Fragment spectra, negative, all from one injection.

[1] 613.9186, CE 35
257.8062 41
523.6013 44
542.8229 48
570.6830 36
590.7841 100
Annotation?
Reads as inorganic or metal-containing ion. The spectrum may be mixed. Observed at 17.9 min.

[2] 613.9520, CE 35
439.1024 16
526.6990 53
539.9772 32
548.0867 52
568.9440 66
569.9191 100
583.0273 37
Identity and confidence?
Reads as inorganic or metal-containing ion. The spectrum may be mixed. Observed at 18.0 min.

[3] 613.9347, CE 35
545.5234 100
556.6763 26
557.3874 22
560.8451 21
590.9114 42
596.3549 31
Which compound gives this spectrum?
Reads as inorganic or metal-containing ion. The spectrum may be mixed. Observed at 18.1 min.

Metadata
Acquired on: LTQ-FT (Thermo Fisher Scientific)
Sample: blank injection
Dataset: LC-MS analysis of parsley
